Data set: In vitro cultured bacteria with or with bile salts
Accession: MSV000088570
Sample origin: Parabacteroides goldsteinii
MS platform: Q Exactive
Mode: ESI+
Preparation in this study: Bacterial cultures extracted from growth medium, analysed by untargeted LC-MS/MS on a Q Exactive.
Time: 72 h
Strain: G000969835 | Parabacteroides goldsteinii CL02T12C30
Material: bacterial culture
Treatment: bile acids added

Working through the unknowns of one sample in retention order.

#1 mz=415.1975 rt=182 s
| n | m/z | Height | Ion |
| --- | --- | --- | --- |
| 1 | 188.0709 | 100 | C11H10NO2+ |
| 2 | 205.0973 | 31 | C11H13N2O2+ |
| 3 | 159.0917 | 19 | C10H11N2+ |
| 4 | 183.1131 | 17 | C9H15N2O2+ |
| 5 | 146.0603 | 16 | C9H8NO+ |
| 6 | 72.0811 | 13 | C4H10N+ |
| 7 | 189.0742 | 13 |  |
| 8 | 86.0965 | 12 | C5H12N+ |
| 9 | 187.0869 | 5 | C11H11N2O+ |
| 10 | 206.1008 | 3 |  |
| 11 | 127.0868 | 3 |  |
| 12 | 84.0444 | 3 |  |
| 13 | 144.0810 | 3 |  |
| 14 | 132.0810 | 3 |  |
| 15 | 70.0654 | 2 |  |
| 16 | 160.0950 | 2 |  |
| 17 | 147.0635 | 2 |  |
| 18 | 170.0600 | 2 |  |
Call: C21H27N4O5+; most likely C21H26N4O5 as [M+H]+. No structure assigned.
Candidates for C21H26N4O5 [M+H]+, with the chance of each: CC(C)C(NC(=O)C1CCC(=O)N1)C(=O)NC(Cc1c[nH]c2ccccc12)C(=O)O (in silico) (14%); not listed (86%)

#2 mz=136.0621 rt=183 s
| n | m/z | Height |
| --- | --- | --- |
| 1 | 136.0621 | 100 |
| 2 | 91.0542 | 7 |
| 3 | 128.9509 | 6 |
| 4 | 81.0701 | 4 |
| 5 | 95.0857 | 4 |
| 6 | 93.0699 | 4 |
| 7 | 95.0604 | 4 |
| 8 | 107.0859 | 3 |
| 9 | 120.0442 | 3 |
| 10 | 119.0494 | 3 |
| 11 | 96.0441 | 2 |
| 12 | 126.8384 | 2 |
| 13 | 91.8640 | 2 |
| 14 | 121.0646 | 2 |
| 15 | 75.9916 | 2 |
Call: Ion formula probably C5H6N5+. A better scan would help confirm this.

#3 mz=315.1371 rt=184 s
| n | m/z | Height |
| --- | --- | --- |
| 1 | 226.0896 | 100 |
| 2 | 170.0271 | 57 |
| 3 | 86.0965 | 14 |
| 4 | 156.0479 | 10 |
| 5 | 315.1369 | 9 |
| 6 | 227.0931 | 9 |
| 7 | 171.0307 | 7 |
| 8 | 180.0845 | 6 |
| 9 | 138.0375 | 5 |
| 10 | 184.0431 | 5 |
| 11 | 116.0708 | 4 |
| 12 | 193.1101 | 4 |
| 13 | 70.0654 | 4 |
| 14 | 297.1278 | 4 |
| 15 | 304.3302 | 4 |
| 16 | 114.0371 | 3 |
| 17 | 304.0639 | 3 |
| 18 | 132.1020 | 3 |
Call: Ranked ion formulas (unconfirmed): C14H23N2O4S+ (78% of fragment height). If right, neutral C14H22N2O4S, [M+H]+. Under C14H23N2O4S+: peaks explained: 226.0896 C11H16NO2S+, 184.0431 C8H10NO2S+, 180.0845 C10H14NS+, 170.0271 C7H8NO2S+, 156.0479 C7H10NOS+, 138.0375 C7H8NS+, 116.0708 C5H10NO2+, 86.0965 C5H12N+.

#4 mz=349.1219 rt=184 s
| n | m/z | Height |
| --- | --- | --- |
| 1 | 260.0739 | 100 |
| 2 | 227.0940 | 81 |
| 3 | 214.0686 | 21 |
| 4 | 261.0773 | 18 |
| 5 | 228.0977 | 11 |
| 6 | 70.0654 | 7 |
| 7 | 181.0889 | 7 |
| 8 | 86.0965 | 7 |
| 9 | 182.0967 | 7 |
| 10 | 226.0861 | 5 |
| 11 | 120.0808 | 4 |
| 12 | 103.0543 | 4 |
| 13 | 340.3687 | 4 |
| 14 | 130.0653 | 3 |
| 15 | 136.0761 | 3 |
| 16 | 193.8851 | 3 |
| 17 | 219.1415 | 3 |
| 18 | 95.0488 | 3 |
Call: Ranked ion formulas (unconfirmed): C17H21N2O4S+ (81% of fragment height). If right, neutral C17H20N2O4S, [M+H]+. Under C17H21N2O4S+: assigned ions: 260.0739 C14H14NO2S+, 226.0861 C14H12NO2+, 214.0686 C13H12NS+, 182.0967 C13H12N+, 120.0808 C8H10N+, 86.0965 C5H12N+, 70.0654 C4H8N+.

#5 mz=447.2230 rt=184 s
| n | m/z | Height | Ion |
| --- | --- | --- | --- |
| 1 | 86.0965 | 100 | C5H12N+ |
| 2 | 120.0810 | 50 | C8H10N+ |
| 3 | 70.0654 | 38 | C4H8N+ |
| 4 | 126.0553 | 32 | C6H8NO2+ |
| 5 | 217.1342 | 21 | C13H17N2O+ |
| 6 | 245.1859 | 19 | C12H25N2O3+ |
| 7 | 72.0811 | 17 | C4H10N+ |
| 8 | 84.0445 | 13 | C4H6NO+ |
| 9 | 116.0709 | 12 | C5H10NO2+ |
| 10 | 159.0920 | 10 | C10H11N2+ |
| 11 | 84.0809 | 10 | C5H10N+ |
| 12 | 110.0713 | 8 | C5H8N3+ |
| 13 | 121.0844 | 8 |  |
| 14 | 205.0970 | 7 | C11H13N2O2+ |
| 15 | 352.1673 | 7 | C20H22N3O3+ (loss of C2H9NO3) |
| 16 | 245.1287 | 6 | C14H17N2O2+ |
| 17 | 162.9788 | 6 |  |
| 18 | 210.1695 | 6 |  |
Call: C22H31N4O6+; most likely C22H30N4O6 as [M+H]+. No structure assigned. A better scan would help confirm this.
Candidates for C22H30N4O6 [M+H]+, with the chance of each: Neogen, CCC(C)C(N)C(=O)NC(CCC(=O)O)C(=O)NC(Cc1c[nH]c2ccccc12)C(=O)O (14%); CCC(C)C(N)C(=O)NC(CCC(=O)NC(Cc1c[nH]c2ccccc12)C(=O)O)C(=O)O (7%); CC(C)CC(N)C(=O)NC(CCC(=O)NC(Cc1c[nH]c2ccccc12)C(=O)O)C(=O)O (7%); CC(C)CC(N)C(=O)NC(CCC(=O)O)C(=O)NC(Cc1c[nH]c2ccccc12)C(=O)O (7%); not listed (65%)

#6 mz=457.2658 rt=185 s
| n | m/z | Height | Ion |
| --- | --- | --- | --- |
| 1 | 86.0965 | 100 | C5H12N+ |
| 2 | 74.0603 | 53 | C3H8NO+ |
| 3 | 233.1496 | 29 | C10H21N2O4+ |
| 4 | 72.0811 | 18 | C4H10N+ |
| 5 | 227.1752 | 13 | C12H23N2O2+ |
| 6 | 231.1703 | 12 | C11H23N2O3+ |
| 7 | 132.1021 | 12 | C6H14NO2+ |
| 8 | 197.1287 | 12 | C10H17N2O2+ |
| 9 | 185.1654 | 11 | C10H21N2O+ |
| 10 | 199.1811 | 11 | C11H23N2O+ |
| 11 | 213.1596 | 10 | C11H21N2O2+ |
| 12 | 326.1714 | 10 | C15H24N3O5+ |
| 13 | 245.1859 | 10 | C12H25N2O3+ |
| 14 | 70.0655 | 9 | C4H8N+ |
| 15 | 87.0998 | 7 |  |
| 16 | 187.1444 | 6 | C9H19N2O2+ |
| 17 | 234.1535 | 6 |  |
| 18 | 215.1394 | 6 | C10H19N2O3+ |
Call: C21H37N4O7+; most likely C21H36N4O7 as [M+H]+. No structure assigned. Class: Polypeptides.

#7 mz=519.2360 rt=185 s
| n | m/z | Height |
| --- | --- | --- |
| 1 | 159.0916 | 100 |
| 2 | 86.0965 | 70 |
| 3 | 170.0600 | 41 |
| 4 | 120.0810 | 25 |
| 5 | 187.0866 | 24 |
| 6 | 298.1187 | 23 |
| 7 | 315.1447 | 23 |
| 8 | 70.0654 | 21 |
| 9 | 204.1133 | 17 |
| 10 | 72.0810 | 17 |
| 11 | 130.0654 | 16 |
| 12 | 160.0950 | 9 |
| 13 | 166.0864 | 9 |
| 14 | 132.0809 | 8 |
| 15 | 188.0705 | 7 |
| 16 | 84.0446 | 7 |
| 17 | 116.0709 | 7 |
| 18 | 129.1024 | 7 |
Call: By mass alone: 159.0916 C10H11N2+, 132.0809 C9H10N+, 130.0654 C9H8N+, 129.1024 C6H13N2O+, 120.0810 C8H10N+, 116.0709 C5H10NO2+, 86.0965 C5H12N+, 84.0446 C4H6NO+, 72.0810 C4H10N+, 70.0654 C4H8N+. Possible markers: 159.0916 (tryptophan immonium), 130.0654 (indole methylene), 120.0810 (phenylalanine immonium).

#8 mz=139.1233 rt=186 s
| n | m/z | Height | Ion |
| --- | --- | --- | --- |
| 1 | 139.1233 | 100 | precursor |
| 2 | 74.0967 | 14 | C4H12N+ (loss of C4H3N) |
| 3 | 70.0654 | 12 | C4H8N+ (loss of C4H7N) |
| 4 | 97.0759 | 10 | C5H9N2+ (loss of C3H6) |
| 5 | 98.0965 | 9 | C6H12N+ (loss of C2H3N) |
| 6 | 111.9685 | 9 |  |
| 7 | 113.9638 | 8 |  |
| 8 | 111.0917 | 7 | C6H11N2+ (loss of C2H4) |
| 9 | 72.0810 | 6 | C4H10N+ (loss of C4H5N) |
| 10 | 56.9652 | 5 |  |
| 11 | 96.0807 | 5 | C6H10N+ (loss of C2H5N) |
| 12 | 81.0336 | 4 |  |
| 13 | 112.0995 | 4 |  |
| 14 | 116.9723 | 4 |  |
| 15 | 70.9421 | 4 |  |
| 16 | 72.9374 | 4 |  |
| 17 | 121.0650 | 3 |  |
| 18 | 112.0758 | 3 |  |
Call: Ion formula probably C8H15N2+. The call may need more than this one scan.

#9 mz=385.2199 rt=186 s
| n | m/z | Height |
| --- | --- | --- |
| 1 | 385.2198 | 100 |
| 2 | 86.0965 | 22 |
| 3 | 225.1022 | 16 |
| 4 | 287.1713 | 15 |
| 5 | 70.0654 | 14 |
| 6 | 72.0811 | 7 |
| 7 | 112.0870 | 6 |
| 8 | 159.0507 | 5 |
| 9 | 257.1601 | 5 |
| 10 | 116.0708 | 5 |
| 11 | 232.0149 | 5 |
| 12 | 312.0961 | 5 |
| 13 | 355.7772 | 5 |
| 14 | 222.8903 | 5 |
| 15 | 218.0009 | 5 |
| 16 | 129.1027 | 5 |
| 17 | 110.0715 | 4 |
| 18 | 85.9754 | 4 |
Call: Ranked ion formulas (unconfirmed): C16H29N6O5+ (66% of fragment height). By mass alone: 129.1027 C6H13N2O+, 116.0708 C5H10NO2+, 112.0870 C5H10N3+, 110.0715 C5H8N3+, 86.0965 C5H12N+, 72.0811 C4H10N+, 70.0654 C4H8N+. Possible markers: 110.0715 (histidine immonium), 86.0965 (leucine or isoleucine immonium), 70.0654 (proline immonium).

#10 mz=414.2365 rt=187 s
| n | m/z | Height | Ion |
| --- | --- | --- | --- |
| 1 | 414.2362 | 100 | precursor |
| 2 | 301.1521 | 48 | C15H22N2NaO3+ |
| 3 | 86.0965 | 36 | C5H12N+ |
| 4 | 188.0686 | 31 | C9H11NNaO2+ |
| 5 | 142.0630 | 22 | C8H9NNa+ |
| 6 | 154.0843 | 16 | C6H13NNaO2+ |
| 7 | 70.0654 | 14 | C4H8N+ |
| 8 | 72.0811 | 12 | C4H10N+ |
| 9 | 205.0975 | 12 | C11H13N2O2+ |
| 10 | 211.1440 | 10 | C11H19N2O2+ |
| 11 | 302.1568 | 10 |  |
| 12 | 267.1687 | 10 | C12H24N2NaO3+ |
| 13 | 120.0808 | 8 | C8H10N+ |
| 14 | 133.8781 | 7 |  |
| 15 | 129.1028 | 7 | C6H13N2O+ |
| 16 | 126.0919 | 7 | C7H12NO+ |
| 17 | 183.1497 | 7 | C10H19N2O+ |
| 18 | 116.0707 | 7 | C5H10NO2+ |
Call: [M+Na]+ of C21H33N3O4; a weak lead is Leu-Ile-Phe, CCC(C)C(NC(=O)C(N)CC(C)C)C(=O)NC(Cc1ccccc1)C(=O)O or something close to it.

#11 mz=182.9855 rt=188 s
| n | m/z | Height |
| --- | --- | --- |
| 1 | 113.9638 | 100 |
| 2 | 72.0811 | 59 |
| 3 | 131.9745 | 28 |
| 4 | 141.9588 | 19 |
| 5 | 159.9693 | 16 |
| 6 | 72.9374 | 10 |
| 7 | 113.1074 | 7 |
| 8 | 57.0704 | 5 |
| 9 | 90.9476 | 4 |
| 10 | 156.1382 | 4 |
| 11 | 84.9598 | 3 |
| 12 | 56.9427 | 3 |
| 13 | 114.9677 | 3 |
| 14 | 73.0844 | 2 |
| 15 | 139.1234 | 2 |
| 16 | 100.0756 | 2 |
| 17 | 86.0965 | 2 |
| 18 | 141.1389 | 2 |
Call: Probably not a sample metabolite as such: iron adduct ion, FeC5H7N2O2+.

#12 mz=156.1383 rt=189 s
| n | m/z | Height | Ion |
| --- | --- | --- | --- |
| 1 | 72.0810 | 100 | C4H10N+ (loss of C5H8O) |
| 2 | 57.0703 | 16 | C4H9+ (loss of C5H9NO) |
| 3 | 125.0027 | 11 |  |
| 4 | 106.9920 | 10 |  |
| 5 | 97.0076 | 5 |  |
| 6 | 73.0844 | 4 |  |
| 7 | 55.0547 | 2 |  |
| 8 | 113.1074 | 2 |  |
| 9 | 78.9972 | 2 |  |
| 10 | 86.0965 | 2 |  |
| 11 | 112.1122 | 2 |  |
Call: C9H18NO+; most likely C9H17NO as [M+H]+. No structure assigned.

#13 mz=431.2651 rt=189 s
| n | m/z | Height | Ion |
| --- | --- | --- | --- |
| 1 | 86.0965 | 100 | C5H12N+ |
| 2 | 141.1025 | 85 | C7H13N2O+ |
| 3 | 159.0916 | 32 | C10H11N2+ |
| 4 | 272.1752 | 28 | C16H22N3O+ |
| 5 | 300.1706 | 27 | C17H22N3O2+ |
| 6 | 187.0867 | 22 | C11H11N2O+ |
| 7 | 301.1546 | 17 | C17H21N2O3+ |
| 8 | 132.0811 | 16 | C9H10N+ |
| 9 | 113.1074 | 13 | C6H13N2+ |
| 10 | 273.1798 | 9 |  |
| 11 | 318.1811 | 9 | C17H24N3O3+ |
| 12 | 144.0813 | 8 | C10H10N+ |
| 13 | 130.0653 | 7 | C9H8N+ |
| 14 | 142.1058 | 7 |  |
| 15 | 188.0707 | 6 | C11H10NO2+ |
| 16 | 160.0950 | 6 |  |
| 17 | 70.0655 | 5 | C4H8N+ |
| 18 | 129.1021 | 5 | C6H13N2O+ |
Call: C23H35N4O4+; most likely C23H34N4O4 as [M+H]+. No structure assigned.
Candidates for C23H34N4O4 [M+H]+, with the chance of each: CCC(C)C(N)C(=O)NC(Cc1c[nH]c2ccccc12)C(=O)NC(C(=O)O)C(C)CC (6%); CCC(C)C(NC(=O)C(Cc1c[nH]c2ccccc12)NC(=O)C(N)CC(C)C)C(=O)O (4%); not listed (90%)

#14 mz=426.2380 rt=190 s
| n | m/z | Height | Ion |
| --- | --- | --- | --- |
| 1 | 86.0965 | 100 | C5H12N+ |
| 2 | 120.0810 | 78 | C8H10N+ |
| 3 | 233.1647 | 38 | C14H21N2O+ |
| 4 | 70.0655 | 10 | C4H8N+ |
| 5 | 121.0841 | 10 |  |
| 6 | 84.0807 | 9 | C5H10N+ |
| 7 | 166.0860 | 8 | C9H12NO2+ |
| 8 | 261.1596 | 8 | C15H21N2O2+ |
| 9 | 195.1495 | 7 | C11H19N2O+ |
| 10 | 185.1082 | 7 | C12H13N2+ |
| 11 | 72.0810 | 7 | C4H10N+ |
| 12 | 91.8885 | 6 |  |
| 13 | 69.0702 | 6 | C5H9+ |
| 14 | 87.0998 | 5 |  |
| 15 | 323.9551 | 5 |  |
| 16 | 108.0808 | 5 | C7H10N+ |
| 17 | 257.8017 | 5 |  |
| 18 | 249.9753 | 5 |  |
Call: [M+H]+ of C24H31N3O4; a weak lead is Leu-Phe-Phe, CC(C)CC(N)C(=O)NC(Cc1ccccc1)C(=O)NC(Cc1ccccc1)C(=O)O or something close to it. Class: Polypeptides.
Candidates for C24H31N3O4 [M+H]+, with the chance of each: Phe-Leu-Phe, CC(C)CC(NC(=O)C(N)Cc1ccccc1)C(=O)NC(Cc1ccccc1)C(=O)O (25%); Leu-Phe-Phe, CC(C)CC(N)C(=O)NC(Cc1ccccc1)C(=O)NC(Cc1ccccc1)C(=O)O (14%); Phe-Phe-Leu, CC(C)CC(NC(=O)C(Cc1ccccc1)NC(=O)C(N)Cc1ccccc1)C(=O)O (4%); Phe-Ile-Phe, CCC(C)C(NC(=O)C(N)Cc1ccccc1)C(=O)NC(Cc1ccccc1)C(=O)O (3%); not listed (54%)

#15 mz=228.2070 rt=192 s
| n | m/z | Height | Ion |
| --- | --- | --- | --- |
| 1 | 86.0965 | 100 | C5H12N+ |
| 2 | 72.0811 | 51 | C4H10N+ |
| 3 | 183.1499 | 25 | C10H19N2O+ (loss of C2H7N) |
| 4 | 156.1382 | 24 | C9H18NO+ (loss of C3H8N2) |
| 5 | 154.1591 | 21 | C10H20N+ (loss of C2H6N2O) |
| 6 | 182.1543 | 16 | C11H20NO+ (loss of CH6N2) |
| 7 | 87.0999 | 15 |  |
| 8 | 199.1814 | 13 | C11H23N2O+ (loss of CH3N) |
| 9 | 149.0600 | 12 |  |
| 10 | 114.0915 | 11 | C6H12NO+ |
| 11 | 116.0710 | 10 |  |
| 12 | 184.1001 | 9 |  |
| 13 | 200.1847 | 8 |  |
| 14 | 70.0656 | 7 | C4H8N+ |
| 15 | 183.1579 | 6 |  |
| 16 | 185.1036 | 6 |  |
| 17 | 91.8902 | 5 |  |
| 18 | 155.1629 | 5 |  |
Call: The ion is C12H26N3O+. A better scan would help confirm this.
